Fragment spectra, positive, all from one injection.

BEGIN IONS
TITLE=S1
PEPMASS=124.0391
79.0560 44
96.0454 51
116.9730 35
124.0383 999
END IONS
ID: Ion formula probably C6H6NO2+. RT = 436 s

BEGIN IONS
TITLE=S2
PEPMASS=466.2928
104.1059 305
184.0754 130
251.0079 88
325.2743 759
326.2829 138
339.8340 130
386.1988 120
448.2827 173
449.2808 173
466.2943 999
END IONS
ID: Ion formula C22H45NO7P+; adduct and structure open. RT = 441 s

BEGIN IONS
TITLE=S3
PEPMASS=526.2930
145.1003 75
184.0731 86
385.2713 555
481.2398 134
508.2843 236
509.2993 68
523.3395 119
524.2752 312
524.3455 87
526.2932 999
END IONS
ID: Ion formula probably C27H45NO7P+. RT = 438 s

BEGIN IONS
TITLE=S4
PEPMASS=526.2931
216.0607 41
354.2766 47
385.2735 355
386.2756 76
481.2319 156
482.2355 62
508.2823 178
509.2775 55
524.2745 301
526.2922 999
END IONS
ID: Ion C27H45NO7P+, likely [M+H]+ of C27H44NO7P; structure open. RT = 436 s

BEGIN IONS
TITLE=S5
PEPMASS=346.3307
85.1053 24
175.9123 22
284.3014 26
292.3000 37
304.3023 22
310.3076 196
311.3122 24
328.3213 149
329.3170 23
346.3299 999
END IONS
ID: Ion formula probably C20H44NO3+. RT = 451 s

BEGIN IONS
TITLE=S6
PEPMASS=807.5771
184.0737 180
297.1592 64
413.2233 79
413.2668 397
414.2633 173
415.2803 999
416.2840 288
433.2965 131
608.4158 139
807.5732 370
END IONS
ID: Ion formula probably C48H80NaO8+. Confidence 0.57. RT = 410 s.
Annotated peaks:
184.0737: C9H12O4+•
415.2803: C24H40NaO4+
433.2965: C26H41O5+
807.5732: C48H80NaO8+ (precursor)

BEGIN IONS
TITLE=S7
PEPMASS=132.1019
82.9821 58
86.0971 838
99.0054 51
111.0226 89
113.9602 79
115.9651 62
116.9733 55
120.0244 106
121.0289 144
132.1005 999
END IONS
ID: Ion C6H14NO2+, likely [M+H]+ of C6H13NO2; structure open. A better scan would help confirm this. Confidence 0.92. RT = 434 s.
Annotated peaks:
86.0971: C5H12N+ loss of CH2O2
132.1005: C6H14NO2+ (precursor)
Ranked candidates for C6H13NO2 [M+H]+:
0.16 Isoleucine, CCC(C)C(N)C(=O)O
0.05 Leucine, CC(C)CC(N)C(=O)O
0.79 none of these

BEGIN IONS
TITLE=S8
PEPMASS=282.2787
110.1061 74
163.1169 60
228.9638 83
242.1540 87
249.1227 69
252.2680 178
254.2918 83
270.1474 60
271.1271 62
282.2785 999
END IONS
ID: Ion formula probably C18H36NO+. RT = 418 s

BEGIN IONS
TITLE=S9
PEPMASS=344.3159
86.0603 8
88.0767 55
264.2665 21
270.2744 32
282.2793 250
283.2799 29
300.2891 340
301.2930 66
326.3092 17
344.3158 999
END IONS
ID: Ion formula C20H42NO3+; adduct and structure open. A better scan would help confirm this. Confidence 0.97. RT = 440 s.
Annotated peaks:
282.2793: C18H36NO+ loss of C2H6O2
300.2891: C18H38NO2+ loss of C2H4O
344.3158: C20H42NO3+ (precursor)

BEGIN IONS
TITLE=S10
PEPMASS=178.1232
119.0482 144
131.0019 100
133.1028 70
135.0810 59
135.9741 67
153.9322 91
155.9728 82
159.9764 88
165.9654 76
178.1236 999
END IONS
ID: Ion formula probably C11H16NO+. A better scan would help confirm this. RT = 435 s

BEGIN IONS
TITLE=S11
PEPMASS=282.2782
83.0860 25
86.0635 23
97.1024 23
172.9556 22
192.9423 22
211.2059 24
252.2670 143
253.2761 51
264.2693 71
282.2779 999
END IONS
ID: Ion formula C18H36NO+; adduct and structure open. RT = 416 s

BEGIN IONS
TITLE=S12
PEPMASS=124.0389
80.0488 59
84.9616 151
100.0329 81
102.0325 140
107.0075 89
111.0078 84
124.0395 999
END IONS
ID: Ion formula probably C6H6NO2+. A better scan would help confirm this. RT = 437 s

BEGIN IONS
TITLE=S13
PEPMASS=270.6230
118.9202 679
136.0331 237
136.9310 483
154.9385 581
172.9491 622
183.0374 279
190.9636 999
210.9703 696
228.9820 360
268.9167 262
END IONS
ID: Reads as inorganic or metal-containing ion. Confidence 0.80. RT = 436 s

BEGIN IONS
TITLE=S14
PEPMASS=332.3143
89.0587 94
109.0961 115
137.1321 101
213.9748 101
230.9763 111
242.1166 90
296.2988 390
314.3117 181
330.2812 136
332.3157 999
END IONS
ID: Ion formula probably C19H42NO3+. A better scan would help confirm this. RT = 424 s

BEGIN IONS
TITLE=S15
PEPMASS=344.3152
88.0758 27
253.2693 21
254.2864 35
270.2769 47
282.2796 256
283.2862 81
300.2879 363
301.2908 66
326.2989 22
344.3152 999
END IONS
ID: Ion formula C20H42NO3+; adduct and structure open. A better scan would help confirm this. Confidence 0.96. RT = 442 s.
Annotated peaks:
88.0758: C4H10NO+
282.2796: C18H36NO+ loss of C2H6O2
300.2879: C18H38NO2+ loss of C2H4O
344.3152: C20H42NO3+ (precursor)

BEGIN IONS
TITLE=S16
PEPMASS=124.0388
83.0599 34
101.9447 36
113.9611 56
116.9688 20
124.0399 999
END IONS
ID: Ion formula probably C6H6NO2+. A better scan would help confirm this. RT = 428 s

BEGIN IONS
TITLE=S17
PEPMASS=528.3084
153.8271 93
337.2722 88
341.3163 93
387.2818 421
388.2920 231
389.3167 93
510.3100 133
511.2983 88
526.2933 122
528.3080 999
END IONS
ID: Ion formula probably C27H47NO7P+. RT = 449 s

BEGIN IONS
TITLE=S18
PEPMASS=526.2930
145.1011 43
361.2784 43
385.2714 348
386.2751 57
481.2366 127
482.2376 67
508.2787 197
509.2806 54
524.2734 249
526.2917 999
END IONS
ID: Ion formula C27H45NO7P+; adduct and structure open. RT = 437 s

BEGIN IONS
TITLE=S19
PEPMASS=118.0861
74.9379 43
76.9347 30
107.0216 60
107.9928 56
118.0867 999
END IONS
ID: Ion formula C5H12NO2+; adduct and structure open. RT = 433 s

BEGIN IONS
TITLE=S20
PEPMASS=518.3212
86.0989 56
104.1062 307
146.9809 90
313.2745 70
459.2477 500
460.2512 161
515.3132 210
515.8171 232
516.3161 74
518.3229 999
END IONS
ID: A weak lead: LPC 16:0, C24H50NO7P, [M+Na]+. Confidence 0.66. RT = 454 s.
Annotated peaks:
104.1062: C5H14NO+
146.9809: C2H5NaO4P+
313.2745: C19H37O3+
459.2477: C21H41NaO7P+ loss of C3H9N
518.3229: C24H50NNaO7P+ (precursor)

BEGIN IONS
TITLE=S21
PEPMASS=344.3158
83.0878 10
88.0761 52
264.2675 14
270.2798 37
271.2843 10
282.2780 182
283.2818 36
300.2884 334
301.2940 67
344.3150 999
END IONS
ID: Ion C20H42NO3+, likely [M+H]+ of C20H41NO3; structure open. Confidence 0.73. RT = 441 s.
Annotated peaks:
88.0761: C4H10NO+
264.2675: C18H34N+ loss of C2H8O3
270.2798: C17H36NO+ loss of C3H6O2
282.2780: C18H36NO+ loss of C2H6O2
300.2884: C18H38NO2+ loss of C2H4O
344.3150: C20H42NO3+ (precursor)
Ranked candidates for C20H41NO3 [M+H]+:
0.10 4-(hydroxymethyl)-2-methyl-6-tetradecyl-1,3-oxazinan-5-ol, CCCCCCCCCCCCCCC1OC(C)NC(CO)C1O
0.90 none of these

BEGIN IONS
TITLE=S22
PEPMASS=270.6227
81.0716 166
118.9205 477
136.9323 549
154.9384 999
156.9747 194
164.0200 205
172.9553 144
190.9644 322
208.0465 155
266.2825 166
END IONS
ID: Reads as inorganic or metal-containing ion. Confidence 0.65. RT = 429 s

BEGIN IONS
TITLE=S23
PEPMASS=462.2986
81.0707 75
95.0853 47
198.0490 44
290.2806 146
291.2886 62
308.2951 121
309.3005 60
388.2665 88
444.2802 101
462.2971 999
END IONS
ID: Ion formula C23H45NO6P+; adduct and structure open. A better scan would help confirm this. RT = 449 s

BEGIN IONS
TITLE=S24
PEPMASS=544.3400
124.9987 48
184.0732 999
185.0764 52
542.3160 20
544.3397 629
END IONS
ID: A weak lead: LPC 20:4, C28H50NO7P, [M+H]+. Confidence 0.53. RT = 431 s.
Annotated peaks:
184.0732: C5H15NO4P+
544.3397: C28H51NO7P+ (precursor)

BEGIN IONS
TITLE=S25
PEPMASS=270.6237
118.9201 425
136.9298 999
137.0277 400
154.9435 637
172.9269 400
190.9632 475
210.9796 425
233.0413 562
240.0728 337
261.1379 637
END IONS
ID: Reads as inorganic or metal-containing ion. A better scan would help confirm this. Confidence 0.78. RT = 437 s

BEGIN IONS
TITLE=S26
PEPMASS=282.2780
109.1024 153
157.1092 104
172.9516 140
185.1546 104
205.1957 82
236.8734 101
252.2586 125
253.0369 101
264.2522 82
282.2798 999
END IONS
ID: Ion formula C18H36NO+; adduct and structure open. A better scan would help confirm this. RT = 419 s

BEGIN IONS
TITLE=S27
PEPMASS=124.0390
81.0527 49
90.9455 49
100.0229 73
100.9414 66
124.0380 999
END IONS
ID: Ion formula probably C6H6NO2+. RT = 434 s

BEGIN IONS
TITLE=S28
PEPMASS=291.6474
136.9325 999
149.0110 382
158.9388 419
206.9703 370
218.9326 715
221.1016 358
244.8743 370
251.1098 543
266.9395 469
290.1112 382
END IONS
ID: Reads as inorganic or metal-containing ion. Confidence 0.65. RT = 441 s

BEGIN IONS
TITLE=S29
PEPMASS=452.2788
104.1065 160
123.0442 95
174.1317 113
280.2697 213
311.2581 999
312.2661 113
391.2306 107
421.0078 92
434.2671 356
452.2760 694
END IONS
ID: A weak lead: LPE 16:1, C21H42NO7P, [M+H]+. A better scan would help confirm this. Confidence 0.68. RT = 418 s.
Annotated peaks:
104.1065: C5H14NO+
123.0442: C7H7O2+
311.2581: C19H35O3+
434.2671: C21H41NO6P+ loss of H2O
452.2760: C21H43NO7P+ (precursor)

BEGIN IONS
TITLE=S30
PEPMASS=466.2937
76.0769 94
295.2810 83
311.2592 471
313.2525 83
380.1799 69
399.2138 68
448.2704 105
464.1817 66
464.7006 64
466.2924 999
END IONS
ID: Ion formula probably C22H45NO7P+. A better scan would help confirm this. RT = 422 s

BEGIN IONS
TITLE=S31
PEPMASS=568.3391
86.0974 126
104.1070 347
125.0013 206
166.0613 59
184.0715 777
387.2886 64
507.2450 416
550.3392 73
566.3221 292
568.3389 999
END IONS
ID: Ion formula C30H51NO7P+; adduct and structure open. A better scan would help confirm this. RT = 441 s

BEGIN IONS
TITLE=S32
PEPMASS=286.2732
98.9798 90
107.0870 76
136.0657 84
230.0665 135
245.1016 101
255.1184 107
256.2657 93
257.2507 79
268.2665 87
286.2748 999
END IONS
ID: Ion formula probably C17H36NO2+. RT = 411 s

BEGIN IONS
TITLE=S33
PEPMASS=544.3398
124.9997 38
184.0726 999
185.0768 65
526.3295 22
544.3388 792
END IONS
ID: A weak lead: LPC 20:4, C28H50NO7P, [M+H]+. Confidence 0.53. RT = 433 s.
Annotated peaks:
184.0726: C5H15NO4P+
544.3388: C28H51NO7P+ (precursor)

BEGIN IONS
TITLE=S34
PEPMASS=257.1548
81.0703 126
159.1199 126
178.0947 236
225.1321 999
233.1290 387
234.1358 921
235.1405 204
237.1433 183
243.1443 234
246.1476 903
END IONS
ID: Fragments with one fitting formula: 81.0703 C6H9+. RT = 410 s

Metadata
Species: Mus musculus
Instrument: maXis
Preparation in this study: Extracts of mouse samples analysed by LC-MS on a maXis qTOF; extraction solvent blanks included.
Model: MUP-uPA
Genotype: wild type
Dataset: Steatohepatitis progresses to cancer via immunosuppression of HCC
Keywords: HCC, NAFLD, NASH
